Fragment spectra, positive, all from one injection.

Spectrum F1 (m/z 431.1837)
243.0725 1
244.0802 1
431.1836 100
Tentatively S-(dibutylcarbamoyldisulfanyl) N,N-dibutylcarbamothioate, CCCCN(CCCC)C(=O)SSSC(=O)N(CCCC)CCCC (C18H36N2O2S3, [M+Na]+). This ion alone may not settle the call. Collision energy 20.
Peak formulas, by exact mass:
244.0802 C9H19NNaOS2+
431.1836 C18H36N2NaO2S3+ (precursor)

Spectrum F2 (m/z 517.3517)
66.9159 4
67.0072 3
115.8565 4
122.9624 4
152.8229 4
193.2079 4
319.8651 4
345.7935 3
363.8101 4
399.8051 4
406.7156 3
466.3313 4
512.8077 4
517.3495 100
Tentative composition C26H54KO7+. This ion alone may not settle the call. Collision energy 20.

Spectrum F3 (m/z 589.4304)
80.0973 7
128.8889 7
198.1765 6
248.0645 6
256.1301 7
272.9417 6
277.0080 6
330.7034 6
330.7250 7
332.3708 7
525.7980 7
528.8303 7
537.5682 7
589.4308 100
Tentative composition C30H62NaO9+. This ion alone may not settle the call. Collision energy 20.

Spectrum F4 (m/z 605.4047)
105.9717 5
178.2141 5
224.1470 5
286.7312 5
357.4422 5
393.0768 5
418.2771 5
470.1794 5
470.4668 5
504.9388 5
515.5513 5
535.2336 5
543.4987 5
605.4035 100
Tentative composition C30H62KO9+. This ion alone may not settle the call. Collision energy 20.

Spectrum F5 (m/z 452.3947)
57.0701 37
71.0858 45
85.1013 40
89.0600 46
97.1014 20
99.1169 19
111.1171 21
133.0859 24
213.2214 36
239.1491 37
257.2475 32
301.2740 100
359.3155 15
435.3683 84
Likely formula C24H50O6 ([M+NH4]+, ion C24H54NO6+). Class: Organooxygen compounds. Collision energy 20.
Peak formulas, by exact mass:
57.0701 C4H9+
71.0858 C5H11+
85.1013 C6H13+
97.1014 C7H13+
99.1169 C7H15+
111.1171 C8H15+
213.2214 C14H29O+
239.1491 C10H23O6+
359.3155 C21H43O4+ loss of C3H11NO2
435.3683 C24H51O6+ loss of NH3
Candidates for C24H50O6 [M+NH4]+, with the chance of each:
CCCCCCCCCCCCCCOCCOCCOCCOCCOCCO, p=38%
something else, p=62%

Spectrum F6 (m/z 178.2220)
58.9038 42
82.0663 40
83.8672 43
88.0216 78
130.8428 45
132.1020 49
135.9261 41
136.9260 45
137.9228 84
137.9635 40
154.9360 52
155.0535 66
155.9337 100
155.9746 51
No confident match or formula. Collision energy 20.

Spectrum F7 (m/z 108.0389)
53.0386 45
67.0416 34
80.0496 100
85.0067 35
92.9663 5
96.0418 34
No confident match or formula. Collision energy 10.

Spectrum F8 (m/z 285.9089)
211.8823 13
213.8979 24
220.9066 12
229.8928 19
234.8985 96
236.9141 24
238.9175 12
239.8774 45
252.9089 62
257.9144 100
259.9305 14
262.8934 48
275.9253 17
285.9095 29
Likely inorganic or metal-containing ion. Collision energy 30.

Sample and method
Source given for the study: Homo sapiens
Project: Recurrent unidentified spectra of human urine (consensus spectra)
